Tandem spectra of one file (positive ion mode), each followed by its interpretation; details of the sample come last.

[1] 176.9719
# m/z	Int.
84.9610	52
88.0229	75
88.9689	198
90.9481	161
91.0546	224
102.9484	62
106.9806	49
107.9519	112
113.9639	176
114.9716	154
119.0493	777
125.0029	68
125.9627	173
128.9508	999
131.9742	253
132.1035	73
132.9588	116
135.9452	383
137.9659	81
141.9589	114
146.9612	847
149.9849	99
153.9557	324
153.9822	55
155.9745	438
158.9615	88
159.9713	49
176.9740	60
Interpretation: Reads as inorganic or metal-containing ion. Observed at 11.2 min.

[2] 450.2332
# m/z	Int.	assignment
83.0495	46	C5H7O+
111.0443	129	C6H7O2+
127.0754	37
129.0546	36
155.0701	999
156.0734	102
173.0807	232	C8H13O4+
217.1067	167	C10H17O5+
389.1802	95	C18H29O9+ loss of C2H7NO
433.2064	778	C20H33O10+ loss of NH3
434.2097	235
Interpretation: Likely 1,4,7,14,17,20-hexaoxacyclohexacosane-8,13,21,26-tetrone, O=C1CCCCC(=O)OCCOCCOC(=O)CCCCC(=O)OCCOCCO1 (C20H32O10, [M+NH4]+). Observed at 11.3 min.
Possible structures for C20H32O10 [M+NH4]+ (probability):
- 1,4,7,14,17,20-hexaoxacyclohexacosane-8,13,21,26-tetrone, O=C1CCCCC(=O)OCCOCCOC(=O)CCCCC(=O)OCCOCCO1: 0.74
- something else: 0.26

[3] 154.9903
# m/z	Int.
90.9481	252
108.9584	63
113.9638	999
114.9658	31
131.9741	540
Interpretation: Reads as inorganic or metal-containing ion. Observed at 11.2 min.

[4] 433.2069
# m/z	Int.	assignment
83.0496	74	C5H7O+
111.0442	148	C6H7O2+
127.0754	47	C7H11O2+
129.0546	45	C6H9O3+
155.0701	999
156.0735	102
173.0807	209	C8H13O4+
217.1067	154	C10H17O5+
389.1800	88	C18H29O9+ loss of C2H4O
433.2062	336	C20H33O10+ (precursor)
Interpretation: Tentatively 1,4,7,14,17,20-hexaoxacyclohexacosane-8,13,21,26-tetrone, O=C1CCCCC(=O)OCCOCCOC(=O)CCCCC(=O)OCCOCCO1 (C20H32O10, [M+H]+). Class: Carboxylic acids and derivatives. Observed at 11.2 min.
Possible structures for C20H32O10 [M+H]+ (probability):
- 1,4,7,14,17,20-hexaoxacyclohexacosane-8,13,21,26-tetrone, O=C1CCCCC(=O)OCCOCCOC(=O)CCCCC(=O)OCCOCCO1: 0.67
- something else: 0.33

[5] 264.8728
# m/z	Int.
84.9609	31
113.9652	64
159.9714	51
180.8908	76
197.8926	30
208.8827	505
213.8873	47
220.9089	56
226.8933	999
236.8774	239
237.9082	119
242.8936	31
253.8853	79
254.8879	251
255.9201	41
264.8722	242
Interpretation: Reads as inorganic or metal-containing ion. Observed at 11.2 min.

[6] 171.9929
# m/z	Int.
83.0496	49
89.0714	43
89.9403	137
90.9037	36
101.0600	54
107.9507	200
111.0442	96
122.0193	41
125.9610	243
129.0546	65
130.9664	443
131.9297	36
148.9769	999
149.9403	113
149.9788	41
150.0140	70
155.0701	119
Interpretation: Reads as inorganic or metal-containing ion. Observed at 11.3 min.

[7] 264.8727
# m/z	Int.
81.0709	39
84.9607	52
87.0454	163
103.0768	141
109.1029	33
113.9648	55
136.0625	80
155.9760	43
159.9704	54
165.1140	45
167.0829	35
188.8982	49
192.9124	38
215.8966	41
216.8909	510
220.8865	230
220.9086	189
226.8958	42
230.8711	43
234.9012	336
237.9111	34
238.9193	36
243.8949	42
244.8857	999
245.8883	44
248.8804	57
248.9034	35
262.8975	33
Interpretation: Reads as inorganic or metal-containing ion. Observed at 11.3 min.

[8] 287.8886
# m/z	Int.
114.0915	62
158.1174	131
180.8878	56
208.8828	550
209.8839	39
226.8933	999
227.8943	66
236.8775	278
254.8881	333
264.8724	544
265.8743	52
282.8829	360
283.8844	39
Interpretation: Reads as inorganic or metal-containing ion. Observed at 11.3 min.

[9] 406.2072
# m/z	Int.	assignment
83.0505	40	C5H7O+
111.0452	60	C6H7O2+
155.0702	999
156.0748	65
159.1555	34
173.0809	415	C8H13O4+
208.8854	35
217.1078	231	C10H17O5+ loss of C8H15NO4
264.8766	39
313.1643	37
319.7976	36
334.8129	64
336.8073	57
338.8083	62
345.1591	52
389.1802	979	C18H29O9+ loss of NH3
390.1853	232
391.1903	48
Interpretation: Tentatively 1,4,7,14,17-pentaoxacyclotricosane-8,13,18,23-tetrone, O=C1CCCCC(=O)OCCOC(=O)CCCCC(=O)OCCOCCO1 or a related isomer (C18H28O9, [M+NH4]+). Observed at 11.3 min.
Possible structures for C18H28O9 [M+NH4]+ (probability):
- 1,4,7,14,17-pentaoxacyclotricosane-8,13,18,23-tetrone, O=C1CCCCC(=O)OCCOC(=O)CCCCC(=O)OCCOCCO1: 0.49
- something else: 0.51

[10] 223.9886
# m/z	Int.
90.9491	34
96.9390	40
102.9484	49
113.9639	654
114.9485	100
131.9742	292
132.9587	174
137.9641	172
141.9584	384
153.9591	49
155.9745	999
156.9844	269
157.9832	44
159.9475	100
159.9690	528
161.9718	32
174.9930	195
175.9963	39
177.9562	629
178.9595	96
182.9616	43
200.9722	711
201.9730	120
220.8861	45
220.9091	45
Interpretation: Reads as inorganic or metal-containing ion. Observed at 11.2 min.

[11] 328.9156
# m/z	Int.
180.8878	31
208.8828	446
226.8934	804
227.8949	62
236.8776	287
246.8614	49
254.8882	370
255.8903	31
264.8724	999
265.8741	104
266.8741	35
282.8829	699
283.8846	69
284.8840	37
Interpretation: Reads as inorganic or metal-containing ion. Observed at 11.2 min.

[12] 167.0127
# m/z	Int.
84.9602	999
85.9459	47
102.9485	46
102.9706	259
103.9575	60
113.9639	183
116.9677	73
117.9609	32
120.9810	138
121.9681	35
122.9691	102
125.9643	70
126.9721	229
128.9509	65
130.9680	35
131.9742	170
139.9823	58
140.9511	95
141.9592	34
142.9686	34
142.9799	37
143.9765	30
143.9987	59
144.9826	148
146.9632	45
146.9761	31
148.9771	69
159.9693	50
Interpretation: Reads as inorganic or metal-containing ion. Observed at 11.3 min.

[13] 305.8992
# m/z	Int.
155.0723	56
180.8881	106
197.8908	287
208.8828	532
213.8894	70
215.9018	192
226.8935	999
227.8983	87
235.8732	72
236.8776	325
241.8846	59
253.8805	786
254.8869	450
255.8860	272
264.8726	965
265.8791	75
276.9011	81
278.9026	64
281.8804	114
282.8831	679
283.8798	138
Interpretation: Reads as inorganic or metal-containing ion. Observed at 11.2 min.

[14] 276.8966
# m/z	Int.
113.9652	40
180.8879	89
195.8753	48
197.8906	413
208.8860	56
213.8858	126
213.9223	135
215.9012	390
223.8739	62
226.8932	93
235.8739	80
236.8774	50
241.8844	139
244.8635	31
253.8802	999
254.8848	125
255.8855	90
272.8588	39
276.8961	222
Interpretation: Reads as inorganic or metal-containing ion. Observed at 11.2 min.

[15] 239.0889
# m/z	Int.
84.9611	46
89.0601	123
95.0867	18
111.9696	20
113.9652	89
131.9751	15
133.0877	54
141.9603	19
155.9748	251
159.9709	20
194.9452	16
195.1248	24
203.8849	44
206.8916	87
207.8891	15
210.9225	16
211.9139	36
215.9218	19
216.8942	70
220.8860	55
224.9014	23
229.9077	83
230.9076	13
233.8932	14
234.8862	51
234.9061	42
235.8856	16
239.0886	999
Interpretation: The ion is C10H16NaO5+. Another ion of the same compound would help confirm this. Observed at 11.3 min.

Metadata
Species: Homo sapiens
Instrument: Q Exactive
Preparation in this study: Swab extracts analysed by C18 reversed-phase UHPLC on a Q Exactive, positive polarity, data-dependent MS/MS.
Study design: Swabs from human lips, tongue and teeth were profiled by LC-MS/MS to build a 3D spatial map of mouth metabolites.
Method: C18 RP-UHPLC, Q Exactive, positive mode
Material: mouth swab
Study: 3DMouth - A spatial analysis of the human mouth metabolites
Tags: Human, Swab, Mouth, Teeth
Accession: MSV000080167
